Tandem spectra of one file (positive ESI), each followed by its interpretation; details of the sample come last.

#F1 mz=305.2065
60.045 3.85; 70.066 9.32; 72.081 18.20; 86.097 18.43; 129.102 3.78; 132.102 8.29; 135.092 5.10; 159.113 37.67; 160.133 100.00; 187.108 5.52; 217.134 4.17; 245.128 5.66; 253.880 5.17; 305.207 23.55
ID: Fragments with one fitting formula: 160.133 C8H18NO2+, 159.113 C7H15N2O2+, 135.092 C8H11N2+, 132.102 C6H14NO2+, 86.097 C5H12N+, 72.081 C4H10N+, 70.066 C4H8N+. Commonly read as 86.097 (leucine or isoleucine immonium), though other structures fit. Tentative formulas, best first: C14H29N2O5+ (score 0.27, explains 92%). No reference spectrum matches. Retention 42 s.

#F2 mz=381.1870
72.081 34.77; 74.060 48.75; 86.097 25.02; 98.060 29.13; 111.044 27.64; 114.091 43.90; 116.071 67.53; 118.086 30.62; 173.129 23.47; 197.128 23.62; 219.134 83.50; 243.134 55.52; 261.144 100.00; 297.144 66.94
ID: C15H29N2O9+; most likely C15H28N2O9 as [M+H]+. No structure assigned. (p = 0.84). Retention 31 s.
Annotated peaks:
  297.144 C14H21N2O5+ loss of CH8O4
  261.144 C11H21N2O5+ loss of C4H8O4
  243.134 C11H19N2O4+ loss of C4H10O5
  219.134 C9H19N2O4+ loss of C6H10O5
  197.128 C10H17N2O2+ loss of C5H12O7
  173.129 C8H17N2O2+
  118.086 C5H12NO2+
  116.071 C5H10NO2+
  114.091 C6H12NO+
  111.044 C6H7O2+
  98.060 C5H8NO+
  86.097 C5H12N+
  74.060 C3H8NO+
  72.081 C4H10N+

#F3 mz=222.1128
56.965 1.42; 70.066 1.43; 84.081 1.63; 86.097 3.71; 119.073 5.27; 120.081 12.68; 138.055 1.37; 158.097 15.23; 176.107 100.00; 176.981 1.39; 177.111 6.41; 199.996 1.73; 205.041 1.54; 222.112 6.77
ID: [M+H]+ of C12H15NO3; best candidate, uncertain: 2-(2-oxopropylamino)-3-phenylpropanoic acid, CC(=O)CNC(Cc1ccccc1)C(=O)O. (p = 0.54). Retention 37 s.
Possible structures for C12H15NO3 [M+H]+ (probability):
  54% 2-(2-oxopropylamino)-3-phenylpropanoic acid, CC(=O)CNC(Cc1ccccc1)C(=O)O
  46% other
Annotated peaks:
  222.112 precursor
  176.107 C11H14NO+ loss of CH2O2
  158.097 C11H12N+ loss of CH2O2 + H2O
  120.081 C8H10N+ loss of C4H6O3

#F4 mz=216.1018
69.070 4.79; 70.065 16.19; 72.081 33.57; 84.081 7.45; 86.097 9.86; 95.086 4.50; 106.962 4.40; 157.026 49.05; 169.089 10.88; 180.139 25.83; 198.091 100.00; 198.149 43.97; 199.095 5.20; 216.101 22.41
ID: C13H14NO2+; most likely C13H13NO2 as [M+H]+. No structure assigned. Retention 119 s.

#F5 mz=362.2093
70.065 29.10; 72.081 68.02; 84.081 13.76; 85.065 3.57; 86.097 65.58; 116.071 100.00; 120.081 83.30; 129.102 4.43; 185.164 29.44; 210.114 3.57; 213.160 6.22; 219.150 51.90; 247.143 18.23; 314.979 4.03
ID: C19H28N3O4+; most likely C19H27N3O4 as [M+H]+. No structure assigned. Class: Carboxylic acids and derivatives. (p = 0.89). Retention 141 s.
Possible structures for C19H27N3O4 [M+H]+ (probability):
  43% Val-Phe-Pro, CC(C)C(N)C(=O)NC(Cc1ccccc1)C(=O)N1CCCC1C(=O)O
  57% other
Annotated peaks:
  219.150 C13H19N2O+ loss of C6H9NO3
  213.160 C11H21N2O2+ loss of C8H7NO2
  185.164 C10H21N2O+ loss of C9H7NO3
  129.102 C6H13N2O+
  120.081 C8H10N+
  116.071 C5H10NO2+
  86.097 C5H12N+
  84.081 C5H10N+
  72.081 C4H10N+
  70.065 C4H8N+

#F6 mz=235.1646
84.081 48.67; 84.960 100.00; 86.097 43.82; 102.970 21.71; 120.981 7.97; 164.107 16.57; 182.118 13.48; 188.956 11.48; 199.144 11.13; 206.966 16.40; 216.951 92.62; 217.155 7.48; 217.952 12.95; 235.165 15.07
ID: Best ion formula, uncertain: C10H23N2O4+. The call may need more than this one scan. Retention 14 s.

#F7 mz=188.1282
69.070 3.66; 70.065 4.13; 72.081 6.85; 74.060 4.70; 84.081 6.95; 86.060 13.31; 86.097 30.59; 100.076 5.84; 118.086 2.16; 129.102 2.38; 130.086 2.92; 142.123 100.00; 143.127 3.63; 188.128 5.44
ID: [M+H]+ of C9H17NO3; probably 4-methyl-2-(2-oxopropylamino)pentanoic acid, CC(=O)CNC(CC(C)C)C(=O)O or a near isomer. Class: Carboxylic acids and derivatives. (p = 0.73). Retention 25 s.
Possible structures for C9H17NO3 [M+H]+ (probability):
  73% 4-methyl-2-(2-oxopropylamino)pentanoic acid, CC(=O)CNC(CC(C)C)C(=O)O
  6% CC(C)CC(NC(C)C=O)C(=O)O
  21% other
Annotated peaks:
  188.128 precursor
  142.123 C8H16NO+ loss of CH2O2
  100.076 C5H10NO+ loss of C4H8O2
  86.097 C5H12N+ loss of C4H6O3
  86.060 C4H8NO+ loss of C5H10O2
  84.081 C5H10N+ loss of C4H8O3
  74.060 C3H8NO+ loss of C6H10O2
  72.081 C4H10N+ loss of C5H8O3
  70.065 C4H8N+ loss of C5H10O3

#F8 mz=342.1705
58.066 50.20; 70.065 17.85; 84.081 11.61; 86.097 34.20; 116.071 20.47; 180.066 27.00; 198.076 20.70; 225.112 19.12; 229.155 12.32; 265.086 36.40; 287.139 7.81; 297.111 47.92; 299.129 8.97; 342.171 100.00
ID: The ion is C20H24NO4+. Class: Aporphines. (p = 1.00). Retention 157 s.
Possible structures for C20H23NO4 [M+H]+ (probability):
  30% Magnoflorine, COc1cc2c3c(c1[O-])-c1c(ccc(OC)c1O)CC3[N+](C)(C)CC2
  70% other
Annotated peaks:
  342.171 precursor
  299.129 C18H19O4+ loss of C2H5N
  297.111 C18H17O4+ loss of C2H7N
  265.086 C17H13O3+ loss of C3H11NO
  225.112 C12H17O4+ loss of C8H7N
  198.076 C9H12NO4+ loss of C11H12
  180.066 C9H10NO3+ loss of C11H14O
  116.071 C5H10NO2+
  86.097 C5H12N+
  84.081 C5H10N+
  70.065 C4H8N+
  58.066 C3H8N+

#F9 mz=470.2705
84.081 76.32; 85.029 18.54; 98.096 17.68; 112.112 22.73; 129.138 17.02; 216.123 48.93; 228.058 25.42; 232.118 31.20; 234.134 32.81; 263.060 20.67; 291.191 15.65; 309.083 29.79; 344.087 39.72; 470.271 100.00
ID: [M+H]+ of C19H39N3O10; a weak lead is O=C(CNCCCCNCCCNCC(=O)C(O)C(O)C(O)CO)C(O)C(O)C(O)CO or something close to it. Class: Organooxygen compounds. (p = 0.51). Retention 16 s.
Possible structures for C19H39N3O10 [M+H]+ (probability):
  40% O=C(CNCCCCNCCCNCC(=O)C(O)C(O)C(O)CO)C(O)C(O)C(O)CO
  60% other
Annotated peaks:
  470.271 precursor
  291.191 C13H27N2O5+ loss of C6H13NO5
  234.134 C10H20NO5+
  232.118 C10H18NO5+
  216.123 C10H18NO4+
  129.138 C7H17N2+
  112.112 C7H14N+
  98.096 C6H12N+
  85.029 C4H5O2+
  84.081 C5H10N+

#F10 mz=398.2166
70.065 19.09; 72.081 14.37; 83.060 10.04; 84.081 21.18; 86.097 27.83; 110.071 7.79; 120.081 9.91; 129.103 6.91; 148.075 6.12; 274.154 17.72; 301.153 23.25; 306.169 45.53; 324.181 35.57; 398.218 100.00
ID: Fragments with one fitting formula: 129.103 C6H13N2O+, 120.081 C8H10N+, 110.071 C5H8N3+, 86.097 C5H12N+, 84.081 C5H10N+, 83.060 C4H7N2+, 72.081 C4H10N+, 70.065 C4H8N+. Commonly read as 120.081 (phenylalanine immonium), 110.071 (histidine immonium), 86.097 (leucine or isoleucine immonium), though other structures fit. No formula scored well. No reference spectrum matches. Retention 156 s.

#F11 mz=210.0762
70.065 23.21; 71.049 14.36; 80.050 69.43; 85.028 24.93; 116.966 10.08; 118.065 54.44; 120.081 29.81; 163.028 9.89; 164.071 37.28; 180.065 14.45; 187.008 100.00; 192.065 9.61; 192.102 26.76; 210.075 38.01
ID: Best ion formula, uncertain: C10H12NO4+. (p = 0.77). Retention 58 s.
Annotated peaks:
  210.075 precursor
  192.065 C10H10NO3+ loss of H2O
  180.065 C9H10NO3+ loss of CH2O
  164.071 C9H10NO2+ loss of CH2O2
  120.081 C8H10N+ loss of C2H2O4
  118.065 C8H8N+ loss of C2H4O4
  85.028 C4H5O2+ loss of C6H7NO2
  80.050 C5H6N+ loss of C5H6O4
  71.049 C4H7O+ loss of C6H5NO3
  70.065 C4H8N+ loss of C6H4O4

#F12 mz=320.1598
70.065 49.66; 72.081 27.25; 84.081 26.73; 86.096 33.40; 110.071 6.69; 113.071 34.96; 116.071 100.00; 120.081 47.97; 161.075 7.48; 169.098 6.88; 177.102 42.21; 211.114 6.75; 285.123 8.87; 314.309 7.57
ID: Fragments with one fitting formula: 120.081 C8H10N+, 116.071 C5H10NO2+, 113.071 C5H9N2O+, 110.071 C5H8N3+, 86.096 C5H12N+, 84.081 C5H10N+, 72.081 C4H10N+, 70.065 C4H8N+. Commonly read as 120.081 (phenylalanine immonium), 86.096 (leucine or isoleucine immonium), 84.081 (lysine or pipecolate immonium), though other structures fit. Tentative formulas, best first: C16H22N3O4+ (score 0.30, explains 77%); C12H28NNaO5P+ (score 0.09, explains 57%). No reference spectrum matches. Retention 139 s.

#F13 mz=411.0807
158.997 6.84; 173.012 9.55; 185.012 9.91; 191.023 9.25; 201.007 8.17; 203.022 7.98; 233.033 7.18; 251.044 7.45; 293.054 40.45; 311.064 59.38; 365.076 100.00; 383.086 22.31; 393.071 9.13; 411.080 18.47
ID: Losses from the precursor: CO to 383.086, CH2O2 to 365.076. No formula scored well. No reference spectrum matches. Retention 18 s.

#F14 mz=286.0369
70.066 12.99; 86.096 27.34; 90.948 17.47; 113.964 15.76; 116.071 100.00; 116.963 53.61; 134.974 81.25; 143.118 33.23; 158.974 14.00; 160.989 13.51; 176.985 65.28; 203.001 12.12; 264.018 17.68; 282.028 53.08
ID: Probably not a sample metabolite as such: iron adduct ion, FeC10H16NO5+. (p = 0.82). Retention 91 s.

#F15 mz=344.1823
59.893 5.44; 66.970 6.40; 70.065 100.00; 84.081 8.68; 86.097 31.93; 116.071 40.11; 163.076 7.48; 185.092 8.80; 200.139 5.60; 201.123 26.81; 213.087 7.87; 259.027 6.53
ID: [M+H]+ of C15H25N3O6; a weak lead is Asp-Pro-Ile, CCC(C)C(NC(=O)C1CCCN1C(=O)C(N)CC(=O)O)C(=O)O or something close to it. (p = 0.51). Retention 76 s.
Possible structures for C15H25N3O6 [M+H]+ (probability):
  24% Asp-Pro-Ile, CCC(C)C(NC(=O)C1CCCN1C(=O)C(N)CC(=O)O)C(=O)O
  5% Asp-Pro-Leu, CC(C)CC(NC(=O)C1CCCN1C(=O)C(N)CC(=O)O)C(=O)O
  4% Asp-Ile-Pro, CCC(C)C(NC(=O)C(N)CC(=O)O)C(=O)N1CCCC1C(=O)O
  3% Pro-Asp-Ile, CCC(C)C(NC(=O)C(CC(=O)O)NC(=O)C1CCCN1)C(=O)O
  64% other
Annotated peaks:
  213.087 C9H13N2O4+ loss of C6H13NO2
  201.123 C9H17N2O3+ loss of C6H9NO3
  200.139 C9H18N3O2+ loss of C6H8O4
  185.092 C8H13N2O3+ loss of C7H13NO3
  163.076 C10H11O2+ loss of C5H15N3O4
  116.071 C5H10NO2+
  86.097 C5H12N+
  84.081 C5H10N+
  70.065 C4H8N+

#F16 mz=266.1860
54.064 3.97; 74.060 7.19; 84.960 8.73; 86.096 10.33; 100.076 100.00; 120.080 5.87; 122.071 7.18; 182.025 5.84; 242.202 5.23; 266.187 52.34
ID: Tentative formulas, best first: C14H24N3O2+ (score 0.75, explains 69%). The first would be C14H23N3O2 as [M+H]+. Under C14H24N3O2+: assigned ions: 122.071 C6H8N3+, 120.080 C8H10N+, 100.076 C5H10NO+, 86.096 C5H12N+, 74.060 C3H8NO+. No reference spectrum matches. Retention 94 s.

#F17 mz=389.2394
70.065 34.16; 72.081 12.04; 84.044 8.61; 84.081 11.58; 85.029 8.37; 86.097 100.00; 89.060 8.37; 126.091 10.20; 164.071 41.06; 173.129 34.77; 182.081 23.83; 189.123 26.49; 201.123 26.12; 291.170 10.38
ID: C17H33N4O6+; most likely C17H32N4O6 as [M+H]+. No structure assigned. Class: Polypeptides. A better scan would help confirm this. (p = 0.93). Retention 151 s.
Annotated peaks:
  291.170 C16H23N2O3+ loss of CH10N2O3
  201.123 C9H17N2O3+ loss of C8H16N2O3
  189.123 C8H17N2O3+
  182.081 C9H12NO3+
  173.129 C8H17N2O2+
  164.071 C9H10NO2+
  126.091 C7H12NO+
  89.060 C4H9O2+
  86.097 C5H12N+
  85.029 C4H5O2+
  84.081 C5H10N+
  84.044 C4H6NO+
  72.081 C4H10N+
  70.065 C4H8N+

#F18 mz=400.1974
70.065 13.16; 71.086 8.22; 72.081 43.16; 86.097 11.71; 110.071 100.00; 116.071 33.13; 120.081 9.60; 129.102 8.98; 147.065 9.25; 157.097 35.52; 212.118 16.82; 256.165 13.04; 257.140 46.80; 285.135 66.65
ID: [M+H]+ of C20H25N5O4; a weak lead is NC(Cc1cnc[nH]1)C(=O)NC(Cc1ccccc1)C(=O)N1CCCC1C(=O)O or something close to it. Class: Carboxylic acids and derivatives. (p = 0.68). Retention 120 s.
Possible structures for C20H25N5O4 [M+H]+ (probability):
  68% NC(Cc1cnc[nH]1)C(=O)NC(Cc1ccccc1)C(=O)N1CCCC1C(=O)O
  32% other
Annotated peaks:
  285.135 C15H17N4O2+ loss of C5H9NO2
  257.140 C14H17N4O+ loss of C6H9NO3
  256.165 C12H22N3O3+ loss of C8H4N2O
  212.118 C13H14N3+ loss of C7H12N2O4
  157.097 C7H13N2O2+
  147.065 C6H11O4+
  129.102 C6H13N2O+
  120.081 C8H10N+
  116.071 C5H10NO2+
  110.071 C5H8N3+
  86.097 C5H12N+
  72.081 C4H10N+
  71.086 C5H11+
  70.065 C4H8N+

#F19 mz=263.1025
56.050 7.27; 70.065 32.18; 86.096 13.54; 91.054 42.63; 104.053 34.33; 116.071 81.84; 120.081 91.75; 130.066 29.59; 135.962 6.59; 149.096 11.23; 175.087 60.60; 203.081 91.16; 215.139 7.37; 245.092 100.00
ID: [M+H]+ of C13H14N2O4; a weak lead is O=C(O)CC1NC(=O)C(Cc2ccccc2)NC1=O or something close to it. Class: Carboxylic acids and derivatives. (p = 0.65). Retention 99 s.
Possible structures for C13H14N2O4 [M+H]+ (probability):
  65% O=C(O)CC1NC(=O)C(Cc2ccccc2)NC1=O
  6% 6-amino-3-benzyl-1,4-oxazocane-2,5,8-trione, NC1CC(=O)OC(=O)C(Cc2ccccc2)NC1=O
  29% other
Annotated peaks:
  245.092 C13H13N2O3+ loss of H2O
  203.081 C11H11N2O2+ loss of C2H4O2
  175.087 C10H11N2O+ loss of C3H4O3
  149.096 C10H13O+ loss of C3H2N2O3
  130.066 C9H8N+ loss of C4H7NO4
  120.081 C8H10N+ loss of C5H5NO4
  116.071 C5H10NO2+ loss of C8H5NO2
  91.054 C7H7+ loss of C6H8N2O4
  70.065 C4H8N+ loss of C9H7NO4
  56.050 C3H6N+

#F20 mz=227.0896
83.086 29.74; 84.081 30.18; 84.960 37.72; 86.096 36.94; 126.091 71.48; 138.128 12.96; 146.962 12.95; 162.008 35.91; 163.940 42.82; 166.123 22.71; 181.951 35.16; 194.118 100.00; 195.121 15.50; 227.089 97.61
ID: Fragments with one fitting formula: 84.081 C5H10N+, 83.086 C6H11+. Commonly read as 84.081 (lysine or pipecolate immonium), though other structures fit. No formula scored well. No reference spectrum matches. Retention 158 s.

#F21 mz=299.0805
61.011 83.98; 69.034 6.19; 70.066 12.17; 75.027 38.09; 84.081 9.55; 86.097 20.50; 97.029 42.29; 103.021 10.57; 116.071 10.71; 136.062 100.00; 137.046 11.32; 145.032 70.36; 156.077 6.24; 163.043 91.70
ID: [M+H]+ of C11H14N4O4S; best candidate, uncertain: 5'-Methylthioinosine, CSCC1OC(n2cnc3c(=O)[nH]cnc32)C(O)C1O. Class: 5'-deoxyribonucleosides. (p = 0.66). Retention 67 s.
Possible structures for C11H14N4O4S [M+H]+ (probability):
  66% 5'-Methylthioinosine, CSCC1OC(n2cnc3c(=O)[nH]cnc32)C(O)C1O
  5% CSC1OC(Cn2cnc3c(=O)[nH]cnc32)C(O)C1O
  29% other
Annotated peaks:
  163.043 C6H11O3S+ loss of C5H4N4O
  156.077 C6H10N3O2+ loss of C5H5NO2S
  145.032 C6H9O2S+ loss of C5H6N4O2
  137.046 C5H5N4O+ loss of C6H10O3S
  116.071 C5H10NO2+ loss of C6H5N3O2S
  103.021 C4H7OS+ loss of C7H8N4O3
  97.029 C5H5O2+
  86.097 C5H12N+
  84.081 C5H10N+
  75.027 C3H7S+
  70.066 C4H8N+
  69.034 C4H5O+
  61.011 C2H5S+

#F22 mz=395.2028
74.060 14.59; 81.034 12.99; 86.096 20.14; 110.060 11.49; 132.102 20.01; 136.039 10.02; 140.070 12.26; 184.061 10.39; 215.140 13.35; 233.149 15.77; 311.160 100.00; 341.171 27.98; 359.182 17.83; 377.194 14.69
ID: C16H31N2O9+; most likely C16H30N2O9 as [M+H]+. No structure assigned. Class: Carboxylic acids and derivatives. (p = 0.86). Retention 33 s.
Annotated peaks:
  359.182 C16H27N2O7+ loss of 2 H2O
  341.171 C16H25N2O6+ loss of 3 H2O
  311.160 C15H23N2O5+ loss of CH8O4
  233.149 C10H21N2O4+ loss of C6H10O5
  215.140 C10H19N2O3+ loss of C6H12O6
  184.061 C8H10NO4+
  140.070 C7H10NO2+
  136.039 C7H6NO2+
  132.102 C6H14NO2+
  110.060 C6H8NO+
  86.096 C5H12N+
  81.034 C5H5O+
  74.060 C3H8NO+

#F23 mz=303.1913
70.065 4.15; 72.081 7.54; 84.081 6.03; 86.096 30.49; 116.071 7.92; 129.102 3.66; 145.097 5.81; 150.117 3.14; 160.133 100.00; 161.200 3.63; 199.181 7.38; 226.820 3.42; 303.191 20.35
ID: C14H27N2O5+; most likely C14H26N2O5 as [M+H]+. No structure assigned. Class: Carboxylic acids and derivatives. (p = 0.87). Retention 58 s.
Annotated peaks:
  303.191 precursor
  199.181 C11H23N2O+ loss of C3H4O4
  160.133 C8H18NO2+ loss of C6H9NO3
  145.097 C6H13N2O2+ loss of C8H14O3
  116.071 C5H10NO2+ loss of C9H17NO3
  86.096 C5H12N+
  84.081 C5H10N+
  72.081 C4H10N+
  70.065 C4H8N+

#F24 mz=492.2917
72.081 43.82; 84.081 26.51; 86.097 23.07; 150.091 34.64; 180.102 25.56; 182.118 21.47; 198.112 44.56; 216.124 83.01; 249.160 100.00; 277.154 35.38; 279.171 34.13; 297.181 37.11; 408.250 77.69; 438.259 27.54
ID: Best ion formula, uncertain: C22H42N3O9+. (p = 0.68). Retention 148 s.
Annotated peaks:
  438.259 C22H36N3O6+ loss of 3 H2O
  408.250 C21H34N3O5+ loss of CH8O4
  297.181 C15H25N2O4+ loss of C7H17NO5
  249.160 C14H21N2O2+
  216.124 C10H18NO4+
  198.112 C10H16NO3+
  182.118 C10H16NO2+
  180.102 C10H14NO2+
  150.091 C9H12NO+
  86.097 C5H12N+
  84.081 C5H10N+
  72.081 C4H10N+

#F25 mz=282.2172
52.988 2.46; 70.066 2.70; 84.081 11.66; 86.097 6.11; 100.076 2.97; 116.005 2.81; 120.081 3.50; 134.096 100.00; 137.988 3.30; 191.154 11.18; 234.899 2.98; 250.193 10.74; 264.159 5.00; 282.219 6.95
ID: Losses from the precursor: C3H9NO2 to 191.154. Fragments with one fitting formula: 134.096 C9H12N+, 86.097 C5H12N+, 84.081 C5H10N+. Tentative formulas, best first: C15H28N3O2+ (score 0.42, explains 67%). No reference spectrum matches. Retention 135 s.

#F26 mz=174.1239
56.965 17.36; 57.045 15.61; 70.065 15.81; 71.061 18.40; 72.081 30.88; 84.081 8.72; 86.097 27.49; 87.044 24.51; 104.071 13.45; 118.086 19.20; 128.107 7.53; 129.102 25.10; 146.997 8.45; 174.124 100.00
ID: C7H16N3O2+; most likely C7H15N3O2 as [M+H]+. No structure assigned. Class: Carboxylic acids and derivatives. (p = 0.78). Retention 24 s.
Possible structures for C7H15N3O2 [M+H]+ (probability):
  5% CN=C(N)NC(C(=O)O)C(C)C (in silico)
  4% CN=C(NC)NCCCC(=O)O (in silico)
  4% NIO, CC(=N)NCCCC(N)C(=O)O
  87% other
Annotated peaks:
  174.124 precursor
  129.102 C6H13N2O+ loss of CH3NO
  118.086 C5H12NO2+ loss of C2H4N2
  104.071 C4H10NO2+ loss of C3H6N2
  87.044 C4H7O2+ loss of C3H9N3
  86.097 C5H12N+ loss of C2H4N2O2
  84.081 C5H10N+ loss of C2H6N2O2
  72.081 C4H10N+ loss of C3H6N2O2
  71.061 C3H7N2+ loss of C4H9NO2
  70.065 C4H8N+ loss of C3H8N2O2
  57.045 C2H5N2+ loss of C5H11NO2

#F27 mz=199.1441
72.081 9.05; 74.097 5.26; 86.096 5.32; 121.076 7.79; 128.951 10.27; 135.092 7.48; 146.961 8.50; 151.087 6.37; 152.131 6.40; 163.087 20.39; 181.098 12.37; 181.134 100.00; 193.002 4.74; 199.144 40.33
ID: C10H19N2O2+; most likely C10H18N2O2 as [M+H]+. No structure assigned. (p = 0.72). Retention 27 s.
Annotated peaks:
  199.144 precursor
  181.134 C10H17N2O+ loss of H2O
  151.087 C8H11N2O+ loss of C2H8O
  135.092 C8H11N2+ loss of C2H8O2
  121.076 C7H9N2+ loss of C3H10O2
  86.096 C5H12N+ loss of C5H7NO2
  74.097 C4H12N+ loss of C6H7NO2
  72.081 C4H10N+ loss of C6H9NO2

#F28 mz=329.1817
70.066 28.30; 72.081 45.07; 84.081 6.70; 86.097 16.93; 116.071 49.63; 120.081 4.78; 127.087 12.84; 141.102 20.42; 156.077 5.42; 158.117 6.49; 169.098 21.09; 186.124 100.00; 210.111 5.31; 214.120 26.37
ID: [M+H]+ of C14H24N4O5; a weak lead is Asn-Val-Pro, CC(C)C(NC(=O)C(N)CC(N)=O)C(=O)N1CCCC1C(=O)O or something close to it. Class: Carboxylic acids and derivatives. (p = 0.60). Retention 42 s.
Possible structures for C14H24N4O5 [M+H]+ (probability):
  60% Asn-Val-Pro, CC(C)C(NC(=O)C(N)CC(N)=O)C(=O)N1CCCC1C(=O)O
  40% other
Annotated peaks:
  186.124 C8H16N3O2+ loss of C6H9NO3
  169.098 C8H13N2O2+ loss of C6H12N2O3
  158.117 C8H16NO2+ loss of C6H9N3O3
  156.077 C6H10N3O2+ loss of C8H15NO3
  141.102 C7H13N2O+ loss of C7H12N2O4
  127.087 C6H11N2O+
  120.081 C8H10N+
  116.071 C5H10NO2+
  86.097 C5H12N+
  84.081 C5H10N+
  72.081 C4H10N+
  70.066 C4H8N+

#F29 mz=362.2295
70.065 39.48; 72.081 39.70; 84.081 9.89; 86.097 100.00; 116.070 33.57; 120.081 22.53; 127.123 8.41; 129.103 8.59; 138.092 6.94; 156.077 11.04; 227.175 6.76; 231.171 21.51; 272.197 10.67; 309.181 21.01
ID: Fragments with one fitting formula: 156.077 C6H10N3O2+, 129.103 C6H13N2O+, 127.123 C7H15N2+, 120.081 C8H10N+, 116.070 C5H10NO2+, 86.097 C5H12N+, 84.081 C5H10N+, 72.081 C4H10N+, 70.065 C4H8N+. Commonly read as 120.081 (phenylalanine immonium), 86.097 (leucine or isoleucine immonium), 70.065 (proline immonium), though other structures fit. No formula scored well. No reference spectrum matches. Retention 155 s.

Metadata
Species: Rattus norvegicus
Acquired on: maXis
Preparation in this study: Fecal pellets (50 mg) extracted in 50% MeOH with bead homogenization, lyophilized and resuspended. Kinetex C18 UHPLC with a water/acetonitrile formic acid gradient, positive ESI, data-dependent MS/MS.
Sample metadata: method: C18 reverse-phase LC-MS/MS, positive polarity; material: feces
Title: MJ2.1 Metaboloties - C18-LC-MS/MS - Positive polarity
Tags: MJ2.1 metabolites
Repository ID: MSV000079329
